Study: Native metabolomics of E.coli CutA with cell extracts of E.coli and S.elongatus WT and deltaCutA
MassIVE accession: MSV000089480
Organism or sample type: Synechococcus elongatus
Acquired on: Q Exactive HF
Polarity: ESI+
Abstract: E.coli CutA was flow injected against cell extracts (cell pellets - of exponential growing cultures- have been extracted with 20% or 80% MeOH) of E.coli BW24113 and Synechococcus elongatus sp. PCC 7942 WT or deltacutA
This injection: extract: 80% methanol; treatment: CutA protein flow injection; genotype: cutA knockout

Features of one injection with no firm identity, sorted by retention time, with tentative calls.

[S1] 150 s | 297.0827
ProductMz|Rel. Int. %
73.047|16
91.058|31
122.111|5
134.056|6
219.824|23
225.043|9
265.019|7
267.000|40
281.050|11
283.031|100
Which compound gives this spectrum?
Reads as iron adduct ion (FeC10H25O4S+).

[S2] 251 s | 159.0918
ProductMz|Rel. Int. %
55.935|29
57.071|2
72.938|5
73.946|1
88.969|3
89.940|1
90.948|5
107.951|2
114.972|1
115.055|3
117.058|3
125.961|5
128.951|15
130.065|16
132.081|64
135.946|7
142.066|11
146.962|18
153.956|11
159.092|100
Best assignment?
Ion formula probably C10H11N2+.
Peak formulas, by exact mass: 115.055 = C9H7+ | 130.065 = C9H8N+ | 132.081 = C9H10N+ | 142.066 = C10H8N+ | 159.092 = precursor
Candidates for C10H12N2O [M+H-H2O]+, with the chance of each: 13% 2-amino-1-(1H-indol-3-yl)ethanol, NCC(O)c1c[nH]c2ccccc12 | 87% not listed

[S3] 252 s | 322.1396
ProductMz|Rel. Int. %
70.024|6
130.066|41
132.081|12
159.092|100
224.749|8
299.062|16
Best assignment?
Small ions: 159.092 C10H11N2+, 130.066 C9H8N+. Possible markers: 159.092 (tryptophan immonium), 130.066 (indole methylene).
